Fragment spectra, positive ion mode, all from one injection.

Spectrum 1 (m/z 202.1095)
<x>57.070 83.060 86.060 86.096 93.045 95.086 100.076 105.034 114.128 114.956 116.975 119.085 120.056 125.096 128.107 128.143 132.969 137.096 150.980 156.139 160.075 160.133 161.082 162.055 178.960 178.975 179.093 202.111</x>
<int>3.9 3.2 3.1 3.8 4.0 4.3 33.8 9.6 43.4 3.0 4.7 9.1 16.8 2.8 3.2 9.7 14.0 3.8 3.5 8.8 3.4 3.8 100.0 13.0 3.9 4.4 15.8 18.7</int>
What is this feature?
The ion is C10H12N5+. tR 6.0 min.

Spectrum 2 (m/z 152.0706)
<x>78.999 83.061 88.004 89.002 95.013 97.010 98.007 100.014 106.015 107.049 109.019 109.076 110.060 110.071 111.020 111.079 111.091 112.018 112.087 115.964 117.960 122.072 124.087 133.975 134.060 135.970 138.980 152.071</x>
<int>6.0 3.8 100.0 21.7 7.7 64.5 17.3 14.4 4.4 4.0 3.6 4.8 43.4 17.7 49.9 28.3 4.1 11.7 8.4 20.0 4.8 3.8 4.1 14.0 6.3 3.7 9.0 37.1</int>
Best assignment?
Ion C8H10NO2+, likely [M+H]+ of C8H9NO2; structure open. Much of the strong signal is not assigned to this ion. tR 6.0 min.

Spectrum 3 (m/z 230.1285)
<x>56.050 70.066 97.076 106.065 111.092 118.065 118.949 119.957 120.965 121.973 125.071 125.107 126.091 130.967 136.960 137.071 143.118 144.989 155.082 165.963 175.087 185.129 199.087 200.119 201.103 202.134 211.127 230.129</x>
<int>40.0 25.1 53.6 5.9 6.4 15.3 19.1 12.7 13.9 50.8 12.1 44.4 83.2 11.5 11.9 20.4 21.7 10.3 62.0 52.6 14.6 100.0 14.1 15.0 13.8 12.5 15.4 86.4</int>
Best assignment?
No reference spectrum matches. No formula scored well. Precursor loses CO to 202.134, CH2O to 200.119, CH5N to 199.087. Low-mass fragments fit 137.071 C7H9N2O+, 126.091 C7H12NO+, 125.071 C6H9N2O+, 118.065 C8H8N+, 111.092 C6H11N2+, 106.065 C7H8N+, 97.076 C5H9N2+, 70.066 C4H8N+, 56.050 C3H6N+. Often a marker: 70.066 (proline immonium); isomers are possible. tR 6.1 min.

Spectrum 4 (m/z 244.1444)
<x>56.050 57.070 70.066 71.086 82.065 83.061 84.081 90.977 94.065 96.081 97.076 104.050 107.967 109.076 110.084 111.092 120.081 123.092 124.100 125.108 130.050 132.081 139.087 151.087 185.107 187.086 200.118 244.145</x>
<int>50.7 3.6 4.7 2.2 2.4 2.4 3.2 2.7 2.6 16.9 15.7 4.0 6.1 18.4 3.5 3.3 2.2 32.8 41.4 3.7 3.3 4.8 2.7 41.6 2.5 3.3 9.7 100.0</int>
<label>"C3H6N+" "C4H9+" "C4H8N+" "C5H11+" "C5H8N+" "C4H7N2+" "C5H10N+" "" "C6H8N+" "C6H10N+" "C5H9N2+" "C7H6N+" "" "C6H9N2+" "" "C6H11N2+" "C8H10N+" "C7H11N2+" "" "C7H13N2+" "" "C9H10N+" "C7H11N2O+" "C8H11N2O+ (C6H7N lost)" "C12H13N2+ (C2H5NO lost)" "C11H11N2O+ (C3H7N lost)" "C12H14N3+ (C2H4O lost)" "C14H18N3O+ (precursor)"</label>
Annotation?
Ion C14H18N3O+, likely [M+H]+ of C14H17N3O; structure open. tR 6.1 min.

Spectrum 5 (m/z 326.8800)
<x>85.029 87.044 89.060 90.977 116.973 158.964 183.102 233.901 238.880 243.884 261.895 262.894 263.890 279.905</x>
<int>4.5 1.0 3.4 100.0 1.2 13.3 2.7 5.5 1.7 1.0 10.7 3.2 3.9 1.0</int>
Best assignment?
Likely inorganic or metal-containing ion. tR 6.2 min.

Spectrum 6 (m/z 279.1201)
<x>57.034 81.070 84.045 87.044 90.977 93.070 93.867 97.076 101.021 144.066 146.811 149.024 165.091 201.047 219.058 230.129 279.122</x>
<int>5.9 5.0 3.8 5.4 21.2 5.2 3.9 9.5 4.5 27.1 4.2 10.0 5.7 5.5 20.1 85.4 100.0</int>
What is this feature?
Ion formula probably C13H20NaO5+. This ion alone may not settle the call. tR 6.3 min.

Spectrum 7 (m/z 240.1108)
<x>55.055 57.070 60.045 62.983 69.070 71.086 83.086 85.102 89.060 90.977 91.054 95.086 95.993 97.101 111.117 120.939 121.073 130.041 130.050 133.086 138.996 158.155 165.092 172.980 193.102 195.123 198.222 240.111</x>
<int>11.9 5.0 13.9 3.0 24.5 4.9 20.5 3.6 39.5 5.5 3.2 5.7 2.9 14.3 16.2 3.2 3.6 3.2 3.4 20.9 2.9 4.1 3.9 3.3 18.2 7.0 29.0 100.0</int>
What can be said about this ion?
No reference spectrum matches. No formula scored well. Low-mass fragments fit 133.086 C6H13O3+, 97.101 C7H13+, 95.086 C7H11+, 91.054 C7H7+, 89.060 C4H9O2+, 85.102 C6H13+, 83.086 C6H11+, 71.086 C5H11+, 69.070 C5H9+, 60.045 C2H6NO+, 57.070 C4H9+, 55.055 C4H7+. Often a marker: 133.086 (polyethylene glycol unit), 89.060 (polyethylene glycol unit); isomers are possible. tR 6.4 min.

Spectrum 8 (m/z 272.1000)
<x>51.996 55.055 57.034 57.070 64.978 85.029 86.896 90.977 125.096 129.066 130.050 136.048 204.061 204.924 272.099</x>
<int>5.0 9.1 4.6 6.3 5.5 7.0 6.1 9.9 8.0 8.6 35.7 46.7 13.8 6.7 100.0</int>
<label>"" "C4H7+" "C3H5O+" "C4H9+" "" "C4H5O2+" "" "" "C8H13O+" "C5H9N2O2+" "C5H8NO3+" "C4H7N3NaO+" "" "" "C12H15N3NaO3+ (precursor)"</label>
Which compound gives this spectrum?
Ion formula probably C12H15N3NaO3+. This ion alone may not settle the call. tR 6.5 min.

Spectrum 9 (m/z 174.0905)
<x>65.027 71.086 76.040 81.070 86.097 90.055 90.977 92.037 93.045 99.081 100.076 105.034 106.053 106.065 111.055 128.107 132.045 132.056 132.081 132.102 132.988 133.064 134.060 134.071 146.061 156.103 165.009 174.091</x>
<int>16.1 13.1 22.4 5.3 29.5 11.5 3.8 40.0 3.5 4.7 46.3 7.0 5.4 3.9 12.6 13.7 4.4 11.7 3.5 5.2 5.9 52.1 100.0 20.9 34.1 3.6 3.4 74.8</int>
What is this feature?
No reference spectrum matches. No formula scored well. Low-mass fragments fit 134.071 C7H8N3+, 132.056 C7H6N3+, 100.076 C5H10NO+, 86.097 C5H12N+, 81.070 C6H9+, 71.086 C5H11+. Often a marker: 86.097 (leucine or isoleucine immonium); isomers are possible. tR 6.7 min.

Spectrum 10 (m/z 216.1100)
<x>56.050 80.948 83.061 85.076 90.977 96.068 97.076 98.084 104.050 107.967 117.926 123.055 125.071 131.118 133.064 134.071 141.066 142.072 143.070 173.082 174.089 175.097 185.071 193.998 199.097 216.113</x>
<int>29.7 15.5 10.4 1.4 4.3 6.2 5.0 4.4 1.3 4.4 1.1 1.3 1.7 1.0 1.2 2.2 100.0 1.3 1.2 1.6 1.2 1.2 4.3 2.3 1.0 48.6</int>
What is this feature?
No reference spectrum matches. Tentative formulas, best first: C7H14N5O3+ (71% of fragment height). Low-mass fragments fit 141.066 C6H9N2O2+, 97.076 C5H9N2+, 83.061 C4H7N2+, 56.050 C3H6N+. tR 6.8 min.

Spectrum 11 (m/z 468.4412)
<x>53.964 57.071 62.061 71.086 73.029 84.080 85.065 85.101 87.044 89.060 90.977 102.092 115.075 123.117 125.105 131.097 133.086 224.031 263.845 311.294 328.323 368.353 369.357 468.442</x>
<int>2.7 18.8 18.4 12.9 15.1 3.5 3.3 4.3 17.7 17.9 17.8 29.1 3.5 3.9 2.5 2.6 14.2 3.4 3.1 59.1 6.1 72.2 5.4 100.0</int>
<label>"" "C4H9+" "C2H8NO+" "C5H11+" "C3H5O2+" "C5H10N+" "C5H9O+" "C6H13+" "C4H7O2+" "" "" "C5H12NO+" "C6H11O2+" "C9H15+" "" "" "" "" "" "C20H39O2+" "" "C23H46NO2+" "" "C29H58NO3+ (precursor)"</label>
Best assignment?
Ion formula probably C29H58NO3+. tR 6.8 min.
Candidates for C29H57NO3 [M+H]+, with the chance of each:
CCCCCCCCCCCCCCCCCC(=O)OCCN1C(C)(C)CC(O)CC1(C)C 26%
other 74%

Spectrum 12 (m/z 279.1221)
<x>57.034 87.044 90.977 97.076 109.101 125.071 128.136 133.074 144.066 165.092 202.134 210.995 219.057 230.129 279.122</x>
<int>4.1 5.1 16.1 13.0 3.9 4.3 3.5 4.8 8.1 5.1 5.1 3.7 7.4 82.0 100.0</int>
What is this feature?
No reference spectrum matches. No formula scored well. Low-mass fragments fit 144.066 C6H10NO3+, 97.076 C5H9N2+, 87.044 C4H7O2+. tR 6.9 min.

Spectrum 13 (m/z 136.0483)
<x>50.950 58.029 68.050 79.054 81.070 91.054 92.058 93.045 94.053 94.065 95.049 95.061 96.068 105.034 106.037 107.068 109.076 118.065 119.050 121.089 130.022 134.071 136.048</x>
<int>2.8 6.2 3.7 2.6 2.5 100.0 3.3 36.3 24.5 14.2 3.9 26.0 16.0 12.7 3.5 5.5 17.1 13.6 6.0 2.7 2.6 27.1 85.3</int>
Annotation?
The ion is C4H7N3NaO+. This ion alone may not settle the call. tR 6.9 min.

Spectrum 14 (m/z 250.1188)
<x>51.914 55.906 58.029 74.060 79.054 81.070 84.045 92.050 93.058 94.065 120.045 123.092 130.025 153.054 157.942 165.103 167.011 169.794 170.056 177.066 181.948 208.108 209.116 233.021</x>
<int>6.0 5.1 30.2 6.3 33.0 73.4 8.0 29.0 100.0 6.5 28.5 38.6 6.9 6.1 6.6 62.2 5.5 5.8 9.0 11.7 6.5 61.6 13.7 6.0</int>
<label>"" "" "C2H4NO+" "C3H8NO+" "C6H7+" "C6H9+" "C4H6NO+" "C6H6N+" "C6H7N+•" "C6H8N+" "C7H6NO+" "C7H11N2+" "C3H4N3O3+" "C8H9O3+ (C4H7N3 lost)" "" "C9H13N2O+ (C3H3NO2 lost)" "" "" "C6H8N3O3+ (C6H8 lost)" "C9H9N2O2+ (C3H7NO lost)" "" "C10H14N3O2+ (C2H2O lost)" "C10H15N3O2+•" ""</label>
What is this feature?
Ion C12H16N3O3+, likely [M+H]+ of C12H15N3O3; structure open. tR 7.1 min.

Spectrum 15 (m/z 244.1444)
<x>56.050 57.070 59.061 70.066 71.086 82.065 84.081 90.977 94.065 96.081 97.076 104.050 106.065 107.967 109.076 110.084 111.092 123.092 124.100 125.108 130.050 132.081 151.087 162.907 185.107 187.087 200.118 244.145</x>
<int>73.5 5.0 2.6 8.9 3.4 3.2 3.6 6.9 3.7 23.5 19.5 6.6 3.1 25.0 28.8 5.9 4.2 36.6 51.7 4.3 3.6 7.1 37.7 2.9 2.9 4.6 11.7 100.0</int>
<label>"C3H6N+" "C4H9+" "" "C4H8N+" "C5H11+" "C5H8N+" "C5H10N+" "" "C6H8N+" "C6H10N+" "C5H9N2+" "C7H6N+" "C7H8N+" "" "C6H9N2+" "" "C6H11N2+" "C7H11N2+" "" "C7H13N2+" "" "C9H10N+" "C8H11N2O+ (C6H7N lost)" "" "" "C11H11N2O+ (C3H7N lost)" "C12H14N3+ (C2H4O lost)" "C14H18N3O+ (precursor)"</label>
What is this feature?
Ion C14H18N3O+, likely [M+H]+ of C14H17N3O; structure open. tR 7.3 min.

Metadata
Sample origin: Homo sapiens
Acquired on: Q Exactive
Preparation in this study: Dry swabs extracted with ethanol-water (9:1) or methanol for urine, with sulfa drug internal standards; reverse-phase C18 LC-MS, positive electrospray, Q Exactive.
Sample: extract: methanol; clinical group: healthy; method: C18 positive ESI, Q Exactive; material: urine
Dataset: Amerindians UrbanizationGradient
Repository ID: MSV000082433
